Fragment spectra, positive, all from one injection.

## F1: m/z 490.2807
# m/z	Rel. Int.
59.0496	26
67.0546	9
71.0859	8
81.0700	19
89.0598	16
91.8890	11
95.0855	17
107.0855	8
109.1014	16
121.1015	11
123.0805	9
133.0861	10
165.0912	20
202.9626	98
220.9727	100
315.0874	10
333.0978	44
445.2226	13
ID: Tentative composition C22H45NNaO7S+. This spectrum alone may not be enough to confirm it. tR 6.0 min.
Peak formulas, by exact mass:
59.0496 = C3H7O+
67.0546 = C5H7+
71.0859 = C5H11+
81.0700 = C6H9+
89.0598 = C4H9O2+
95.0855 = C7H11+
107.0855 = C8H11+
109.1014 = C8H13+
121.1015 = C9H13+
123.0805 = C8H11O+
133.0861 = C6H13O3+
165.0912 = C10H13O2+
220.9727 = C4H6NaO7S+
333.0978 = C12H22NaO7S+
445.2226 = C20H38NaO7S+ (loss of C2H7N)
Structure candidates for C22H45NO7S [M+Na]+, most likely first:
CCCCCCCCCCCCCCCC(=O)OCCN(CCO)CCOS(=O)(=O)O (in silico) (0.11)
other (0.89)

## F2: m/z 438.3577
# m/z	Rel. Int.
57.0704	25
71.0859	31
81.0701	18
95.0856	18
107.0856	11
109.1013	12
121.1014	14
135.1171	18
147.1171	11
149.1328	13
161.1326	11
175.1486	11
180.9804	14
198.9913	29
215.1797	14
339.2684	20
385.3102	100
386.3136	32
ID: [M+NH4]+ of C26H44O4; probably CCOC(=O)CCC(C)C1CCC2C3CCC4CC(O)CCC4(C)C3CC(O)C12C or a near isomer. Likely class: Steroids and steroid derivatives. tR 6.0 min.
Peak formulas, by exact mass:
57.0704 = C4H9+
71.0859 = C5H11+
81.0701 = C6H9+
95.0856 = C7H11+
107.0856 = C8H11+
109.1013 = C8H13+
121.1014 = C9H13+
135.1171 = C10H15+
147.1171 = C11H15+
149.1328 = C11H17+
161.1326 = C12H17+
175.1486 = C13H19+
215.1797 = C16H23+
339.2684 = C24H35O+ (loss of C2H13NO3)
385.3102 = C26H41O2+ (loss of 2 H2O + NH3)
Structure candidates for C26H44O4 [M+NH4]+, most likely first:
CCOC(=O)CCC(C)C1CCC2C3CCC4CC(O)CCC4(C)C3CC(O)C12C (0.35)
CCOC(=O)CCC(C)C1CCC2C3C(O)CC4CC(O)CCC4(C)C3CCC12C (0.04)
CCC1(O)CC2CC(O)CCC2(C)C2CCC3(C)C(C(C)CCC(=O)O)CCC3C21 (0.04)
other (0.57)

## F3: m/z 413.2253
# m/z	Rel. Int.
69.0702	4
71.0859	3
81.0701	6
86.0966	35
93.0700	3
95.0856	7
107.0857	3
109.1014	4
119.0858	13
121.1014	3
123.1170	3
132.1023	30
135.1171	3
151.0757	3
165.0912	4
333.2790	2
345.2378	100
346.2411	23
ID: Fragments with one fitting formula: 132.1023 C6H14NO2+, 119.0858 C9H11+, 95.0856 C7H11+, 86.0966 C5H12N+, 81.0701 C6H9+. tR 6.1 min.
